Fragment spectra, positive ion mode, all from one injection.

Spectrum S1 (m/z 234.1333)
234.1324 -- 100 C10H20NO5+ precursor, 104.0705 -- 71 C4H10NO2+, 216.1220 -- 12 C10H18NO4+ (loss of H2O), 202.1062 -- 12,
198.1112 -- 8, 146.1159 -- 8, 184.0990 -- 7, 130.0488 -- 6,
142.0858 -- 6 C7H12NO2+ (loss of C3H8O3), 116.0353 -- 4
ID: Tentatively Methyl pantothenate, COC(=O)CCNC(=O)C(O)C(C)(C)CO (C10H19NO5, [M+H]+). Class: Carboxylic acids and derivatives. A better scan would help confirm this. Retention time: 1.8 min.
Candidates for C10H19NO5 [M+H]+, with the chance of each: 62% Methyl pantothenate, COC(=O)CCNC(=O)C(O)C(C)(C)CO; 38% other

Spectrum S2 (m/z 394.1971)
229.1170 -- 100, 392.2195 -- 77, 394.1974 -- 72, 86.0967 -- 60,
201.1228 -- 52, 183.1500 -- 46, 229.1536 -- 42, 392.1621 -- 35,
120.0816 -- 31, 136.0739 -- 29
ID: Tentative composition C19H28N3O6+. Retention time: 2.2 min.

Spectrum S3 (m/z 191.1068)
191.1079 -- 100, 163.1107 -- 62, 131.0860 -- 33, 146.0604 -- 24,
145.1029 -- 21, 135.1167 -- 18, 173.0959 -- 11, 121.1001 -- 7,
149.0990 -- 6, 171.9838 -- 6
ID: Likely formula C12H14O2 ([M+H]+, ion C12H15O2+). Retention time: 2.3 min.

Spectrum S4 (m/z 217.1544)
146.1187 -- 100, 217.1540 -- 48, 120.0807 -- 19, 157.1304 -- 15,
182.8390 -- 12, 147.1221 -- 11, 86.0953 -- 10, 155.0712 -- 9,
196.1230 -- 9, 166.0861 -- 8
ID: Tentative composition C10H21N2O3+. Retention time: 1.9 min.

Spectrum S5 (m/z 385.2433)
215.1380 -- 100 C10H19N2O3+, 229.1537 -- 95 C11H21N2O3+, 86.0971 -- 34 C5H12N+, 129.1028 -- 24 C6H13N2O+,
385.2430 -- 23 C18H33N4O5+ precursor, 84.0783 -- 15, 143.1182 -- 14 C7H15N2O+, 383.1556 -- 13,
216.1407 -- 12, 116.0719 -- 10
ID: Likely formula C18H32N4O5 ([M+H]+, ion C18H33N4O5+). Retention time: 2.2 min.

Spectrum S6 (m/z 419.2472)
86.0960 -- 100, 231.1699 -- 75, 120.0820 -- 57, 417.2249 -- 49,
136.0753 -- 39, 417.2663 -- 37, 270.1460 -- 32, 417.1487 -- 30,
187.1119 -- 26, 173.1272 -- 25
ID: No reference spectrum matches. No confident formula. Fragments with one fitting formula: 136.0753 C8H10NO+, 86.0960 C5H12N+. Retention time: 2.0 min.

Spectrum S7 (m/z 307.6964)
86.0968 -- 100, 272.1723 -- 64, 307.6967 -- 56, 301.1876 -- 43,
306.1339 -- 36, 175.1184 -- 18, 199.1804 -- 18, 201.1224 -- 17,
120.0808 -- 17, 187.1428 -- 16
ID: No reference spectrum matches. No confident formula. Fragments with one fitting formula: 86.0968 C5H12N+. Retention time: 1.7 min.

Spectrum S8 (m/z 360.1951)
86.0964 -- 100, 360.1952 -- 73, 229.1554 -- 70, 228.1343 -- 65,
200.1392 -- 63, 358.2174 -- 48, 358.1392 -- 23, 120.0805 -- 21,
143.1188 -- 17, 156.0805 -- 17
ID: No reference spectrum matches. Tentative formulas, best first: C16H30N3O4S+, score 0.21. Fragments with one fitting formula: 156.0805 C11H10N+, 120.0805 C8H10N+, 86.0964 C5H12N+. Retention time: 2.2 min.

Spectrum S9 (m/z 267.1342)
267.1334 -- 100 C13H19N2O4+ precursor, 86.0969 -- 56 C5H12N+, 166.0858 -- 54 C9H12NO2+, 120.0810 -- 52 C8H10N+,
175.1196 -- 20, 84.0818 -- 20, 115.0862 -- 19 C5H11N2O+, 249.1208 -- 17,
143.0821 -- 13 C6H11N2O2+, 129.1023 -- 13 C6H13N2O+
ID: [M+H]+ of C13H18N2O4; a weak lead is H-Thr-Phe-OH, CC(O)C(N)C(=O)NC(Cc1ccccc1)C(=O)O or something close to it. Class: Carboxylic acids and derivatives. Retention time: 1.6 min.
Candidates for C13H18N2O4 [M+H]+, with the chance of each: 22% H-Thr-Phe-OH, CC(O)C(N)C(=O)NC(Cc1ccccc1)C(=O)O; 3% COCC(N)C(=O)NC(Cc1ccccc1)C(=O)O; 75% other

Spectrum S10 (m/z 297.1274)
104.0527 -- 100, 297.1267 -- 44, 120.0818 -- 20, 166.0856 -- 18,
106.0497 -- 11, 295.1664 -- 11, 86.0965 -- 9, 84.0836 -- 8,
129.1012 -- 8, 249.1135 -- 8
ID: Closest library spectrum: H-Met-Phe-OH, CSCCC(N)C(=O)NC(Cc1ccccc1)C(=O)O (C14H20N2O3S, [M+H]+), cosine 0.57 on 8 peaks; too weak to name it. No confident formula. Fragments with one fitting formula: 106.0497 C3H8NO3+, 86.0965 C5H12N+. Retention time: 2.1 min.

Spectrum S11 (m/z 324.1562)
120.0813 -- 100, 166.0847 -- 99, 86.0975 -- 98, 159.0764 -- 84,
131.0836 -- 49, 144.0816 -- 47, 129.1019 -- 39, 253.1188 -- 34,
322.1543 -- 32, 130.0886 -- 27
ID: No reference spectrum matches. No confident formula. Fragments with one fitting formula: 159.0764 C6H11N2O3+, 129.1019 C6H13N2O+, 120.0813 C8H10N+. Retention time: 1.7 min.

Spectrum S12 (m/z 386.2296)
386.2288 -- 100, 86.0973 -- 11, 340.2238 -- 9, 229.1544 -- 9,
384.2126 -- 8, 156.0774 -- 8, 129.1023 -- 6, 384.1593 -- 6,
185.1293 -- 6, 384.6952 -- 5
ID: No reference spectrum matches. No confident formula. Losses from the precursor: CH2O2 to 340.2238. Fragments with one fitting formula: 129.1023 C6H13N2O+. Retention time: 1.8 min.

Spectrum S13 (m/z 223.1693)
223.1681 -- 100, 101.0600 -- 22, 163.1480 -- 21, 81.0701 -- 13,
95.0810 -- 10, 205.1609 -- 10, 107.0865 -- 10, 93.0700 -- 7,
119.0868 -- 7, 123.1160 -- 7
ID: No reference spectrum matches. Tentative formulas, best first: C14H23O2+, score 0.80. Under C14H23O2+: main product ions: 163.1480 C12H19+, 123.1160 C9H15+, 107.0865 C8H11+, 101.0600 C5H9O2+, 93.0700 C7H9+, 81.0701 C6H9+. Losses from the precursor: C2H4O2 to 163.1480. Retention time: 2.3 min.

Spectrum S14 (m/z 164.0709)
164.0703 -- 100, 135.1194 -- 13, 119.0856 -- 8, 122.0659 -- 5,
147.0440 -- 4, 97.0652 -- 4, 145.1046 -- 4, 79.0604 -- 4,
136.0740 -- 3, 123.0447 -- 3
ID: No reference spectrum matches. No confident formula. Losses from the precursor: NH3 to 147.0440. Fragments with one fitting formula: 97.0652 C6H9O+. Retention time: 2.3 min.

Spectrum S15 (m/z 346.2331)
187.1451 -- 100 C9H19N2O2+, 215.1390 -- 77 C10H19N2O3+, 344.2178 -- 22, 346.2382 -- 21,
86.0974 -- 16 C5H12N+, 120.0791 -- 11, 116.0719 -- 10, 216.1400 -- 8,
344.1647 -- 8, 328.1487 -- 7
ID: Likely formula C16H31N3O5 ([M+H]+, ion C16H32N3O5+). Class: Carboxylic acids and derivatives. Retention time: 2.3 min.
Candidates for C16H31N3O5 [M+H]+, with the chance of each: 21% Thr-Ile-Ile, CCC(C)C(NC(=O)C(NC(=O)C(N)C(C)O)C(C)CC)C(=O)O; 15% Thr-Leu-Ile, CCC(C)C(NC(=O)C(CC(C)C)NC(=O)C(N)C(C)O)C(=O)O; 10% Thr-Ile-Leu, CCC(C)C(NC(=O)C(N)C(C)O)C(=O)NC(CC(C)C)C(=O)O; 6% Thr-Leu-Leu, CC(C)CC(NC(=O)C(CC(C)C)NC(=O)C(N)C(C)O)C(=O)O; 48% other

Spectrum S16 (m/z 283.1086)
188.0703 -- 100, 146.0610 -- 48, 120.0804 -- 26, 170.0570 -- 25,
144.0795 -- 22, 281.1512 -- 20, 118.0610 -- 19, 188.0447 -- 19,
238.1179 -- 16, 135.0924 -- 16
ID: Ion formula C16H15N2O3+; adduct and structure open. A better scan would help confirm this. Retention time: 2.0 min.

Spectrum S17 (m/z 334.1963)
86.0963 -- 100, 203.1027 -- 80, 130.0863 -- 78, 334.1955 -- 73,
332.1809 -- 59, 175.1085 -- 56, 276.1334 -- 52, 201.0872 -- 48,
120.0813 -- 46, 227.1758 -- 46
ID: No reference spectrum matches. No confident formula. Fragments with one fitting formula: 130.0863 C6H12NO2+, 120.0813 C8H10N+, 86.0963 C5H12N+. Retention time: 1.7 min.

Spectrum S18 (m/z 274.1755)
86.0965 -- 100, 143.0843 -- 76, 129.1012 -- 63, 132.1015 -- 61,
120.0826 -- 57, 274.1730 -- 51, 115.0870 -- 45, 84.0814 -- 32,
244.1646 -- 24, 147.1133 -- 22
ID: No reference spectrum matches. No confident formula. Losses from the precursor: CH2O to 244.1646. Fragments with one fitting formula: 147.1133 C6H15N2O2+, 132.1015 C6H14NO2+, 115.0870 C5H11N2O+, 86.0965 C5H12N+. Retention time: 1.6 min.

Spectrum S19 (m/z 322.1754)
129.1021 -- 100 C6H13N2O+, 120.0793 -- 43, 191.0860 -- 37 C15H11+, 166.0865 -- 34 C9H12NO2+,
157.0949 -- 28, 143.1182 -- 26 C7H15N2O+, 244.1650 -- 26, 322.1743 -- 18 C16H24N3O4+ precursor,
86.0975 -- 13, 171.1075 -- 11
ID: Likely formula C16H23N3O4 ([M+H]+, ion C16H24N3O4+). Class: Carboxylic acids and derivatives. Retention time: 2.2 min.

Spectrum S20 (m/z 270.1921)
270.1926 -- 100 C12H24N5O2+ precursor, 211.1440 -- 52 C11H19N2O2+ (loss of CH5N3), 86.0968 -- 26 C5H12N+, 183.1487 -- 18 C10H19N2O+ (loss of C2H5N3O),
136.0764 -- 10 C8H10NO+, 129.1048 -- 8, 147.1104 -- 7, 120.0790 -- 7,
244.1623 -- 6, 84.0814 -- 6 C5H10N+
ID: Tentative composition C12H24N5O2+. Retention time: 1.6 min.
Candidates for C12H23N5O2 [M+H]+, with the chance of each: 38% cyclo(L-Leu-Arg), CC(C)CC1NC(=O)C(CCCNC(=N)N)NC1=O; 3% CCC(C)C1NC(=O)C(CCCNC(=N)N)NC1=O (in silico); 59% other

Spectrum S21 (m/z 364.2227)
199.1436 -- 100 C10H19N2O2+, 171.1486 -- 61 C9H19N2O+, 364.2245 -- 31 C19H30N3O4+ precursor, 362.2059 -- 27,
120.0811 -- 23 C8H10N+, 200.1473 -- 20, 166.0877 -- 18, 86.0980 -- 16,
265.1546 -- 13 C14H21N2O3+ (loss of C5H9NO), 203.1217 -- 12
ID: [M+H]+ of C19H29N3O4; a weak lead is Val-Val-Phe, CC(C)C(N)C(=O)NC(C(=O)NC(Cc1ccccc1)C(=O)O)C(C)C or something close to it. Class: Polypeptides. Retention time: 2.4 min.
Candidates for C19H29N3O4 [M+H]+, with the chance of each: 28% Val-Val-Phe, CC(C)C(N)C(=O)NC(C(=O)NC(Cc1ccccc1)C(=O)O)C(C)C; 72% other

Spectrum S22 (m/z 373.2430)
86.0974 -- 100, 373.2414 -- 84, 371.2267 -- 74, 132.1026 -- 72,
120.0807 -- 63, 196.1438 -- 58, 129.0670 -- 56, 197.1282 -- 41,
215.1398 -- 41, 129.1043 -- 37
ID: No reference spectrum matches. No confident formula. Fragments with one fitting formula: 120.0807 C8H10N+. Retention time: 2.2 min.

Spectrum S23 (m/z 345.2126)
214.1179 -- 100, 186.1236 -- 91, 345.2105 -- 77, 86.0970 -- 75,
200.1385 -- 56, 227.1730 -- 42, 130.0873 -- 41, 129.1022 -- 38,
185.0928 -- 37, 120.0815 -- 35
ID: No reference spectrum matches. No confident formula. Fragments with one fitting formula: 129.1022 C6H13N2O+. Retention time: 1.8 min.

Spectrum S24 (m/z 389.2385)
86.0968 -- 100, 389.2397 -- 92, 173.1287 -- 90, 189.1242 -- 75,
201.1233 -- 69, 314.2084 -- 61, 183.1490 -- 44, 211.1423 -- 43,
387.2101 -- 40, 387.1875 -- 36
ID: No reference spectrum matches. No confident formula. Fragments with one fitting formula: 173.1287 C8H17N2O2+, 86.0968 C5H12N+. Retention time: 2.2 min.

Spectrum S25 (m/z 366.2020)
86.0968 -- 100 C5H12N+, 364.1846 -- 81, 157.1347 -- 60, 185.1284 -- 58 C9H17N2O2+,
120.0813 -- 48 C8H10N+, 171.1129 -- 42 C8H15N2O2+, 366.2003 -- 32 C18H28N3O5+ precursor, 143.1172 -- 28 C7H15N2O+,
104.0521 -- 26, 129.1031 -- 24 C6H13N2O+
ID: Tentative composition C18H28N3O5+. Retention time: 2.0 min.
Candidates for C18H27N3O5 [M+H]+, with the chance of each: 14% Leu-Ala-Tyr, CC(C)CC(N)C(=O)NC(C)C(=O)NC(Cc1ccc(O)cc1)C(=O)O; 7% Ile-Ala-Tyr, CCC(C)C(N)C(=O)NC(C)C(=O)NC(Cc1ccc(O)cc1)C(=O)O; 6% Ala-Leu-Tyr, CC(C)CC(NC(=O)C(C)N)C(=O)NC(Cc1ccc(O)cc1)C(=O)O; 6% Leu-Ser-Phe, CC(C)CC(N)C(=O)NC(CO)C(=O)NC(Cc1ccccc1)C(=O)O; 5% Ala-Ile-Tyr, CCC(C)C(NC(=O)C(C)N)C(=O)NC(Cc1ccc(O)cc1)C(=O)O; 62% other

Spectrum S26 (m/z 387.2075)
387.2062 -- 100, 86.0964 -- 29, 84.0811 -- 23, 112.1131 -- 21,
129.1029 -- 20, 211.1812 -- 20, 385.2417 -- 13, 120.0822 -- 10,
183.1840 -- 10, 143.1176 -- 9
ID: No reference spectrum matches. No confident formula. Fragments with one fitting formula: 143.1176 C7H15N2O+, 86.0964 C5H12N+, 84.0811 C5H10N+. Retention time: 2.0 min.

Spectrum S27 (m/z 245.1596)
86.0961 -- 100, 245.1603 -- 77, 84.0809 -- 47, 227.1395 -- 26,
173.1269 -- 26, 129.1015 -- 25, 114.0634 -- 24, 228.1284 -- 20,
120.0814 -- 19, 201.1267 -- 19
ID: Ion formula C10H21N4O3+; adduct and structure open. A better scan would help confirm this. Retention time: 1.7 min.

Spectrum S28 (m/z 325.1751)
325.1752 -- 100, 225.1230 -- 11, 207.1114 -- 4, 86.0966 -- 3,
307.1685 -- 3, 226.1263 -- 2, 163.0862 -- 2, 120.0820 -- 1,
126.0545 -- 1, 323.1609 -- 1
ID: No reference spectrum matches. No confident formula. Fragments with one fitting formula: 86.0966 C5H12N+. Retention time: 1.9 min.

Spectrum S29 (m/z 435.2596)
329.1829 -- 100 C14H25N4O5+, 185.1646 -- 52 C10H21N2O+, 213.1591 -- 50 C11H21N2O2+, 86.0972 -- 39 C5H12N+,
329.6854 -- 31, 435.2626 -- 20 C22H35N4O5+ precursor, 433.2149 -- 14, 227.1036 -- 13 C10H15N2O4+,
204.1327 -- 13, 214.1613 -- 11
ID: Tentative composition C22H35N4O5+. The call may need more than this one scan. Retention time: 2.2 min.

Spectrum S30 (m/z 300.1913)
86.0970 -- 100 C5H12N+, 300.1903 -- 77 C14H26N3O4+ precursor, 157.1329 -- 43 C8H17N2O+, 116.0698 -- 40 C5H10NO2+,
114.0677 -- 38, 298.1806 -- 34, 169.0986 -- 31, 129.1017 -- 30 C6H13N2O+,
199.1850 -- 27, 147.1137 -- 24 C6H15N2O2+
ID: Likely formula C14H25N3O4 ([M+H]+, ion C14H26N3O4+). A better scan would help confirm this. Retention time: 1.7 min.

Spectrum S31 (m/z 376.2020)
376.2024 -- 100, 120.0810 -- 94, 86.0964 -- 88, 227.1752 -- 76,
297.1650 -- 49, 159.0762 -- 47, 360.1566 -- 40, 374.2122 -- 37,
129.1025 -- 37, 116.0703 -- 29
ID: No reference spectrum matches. No confident formula. Fragments with one fitting formula: 159.0762 C6H11N2O3+, 129.1025 C6H13N2O+, 120.0810 C8H10N+, 116.0703 C5H10NO2+, 86.0964 C5H12N+. Retention time: 1.7 min.

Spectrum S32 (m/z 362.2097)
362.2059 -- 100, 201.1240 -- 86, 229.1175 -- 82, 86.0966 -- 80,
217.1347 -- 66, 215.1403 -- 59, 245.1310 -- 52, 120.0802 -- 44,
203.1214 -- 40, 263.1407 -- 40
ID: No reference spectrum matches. No confident formula. Fragments with one fitting formula: 120.0802 C8H10N+, 86.0966 C5H12N+. Retention time: 2.4 min.

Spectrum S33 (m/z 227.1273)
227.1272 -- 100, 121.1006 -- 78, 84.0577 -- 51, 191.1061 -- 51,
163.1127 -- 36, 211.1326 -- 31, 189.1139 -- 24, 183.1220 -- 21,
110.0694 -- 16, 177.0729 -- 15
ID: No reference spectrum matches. No confident formula. Losses from the precursor: 2 H2O to 191.1061. Fragments with one fitting formula: 121.1006 C9H13+. Retention time: 2.4 min.

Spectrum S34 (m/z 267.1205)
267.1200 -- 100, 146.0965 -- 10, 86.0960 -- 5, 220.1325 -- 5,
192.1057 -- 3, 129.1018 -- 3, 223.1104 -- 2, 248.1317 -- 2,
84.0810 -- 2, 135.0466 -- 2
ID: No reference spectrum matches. No confident formula. Fragments with one fitting formula: 146.0965 C10H12N+, 129.1018 C6H13N2O+, 86.0960 C5H12N+, 84.0810 C5H10N+. Retention time: 2.3 min.

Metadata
Source: Mus musculus
Acquired on: maXis
Material: cecum
Treatment: poly I:C, no Streptococcus
Dataset: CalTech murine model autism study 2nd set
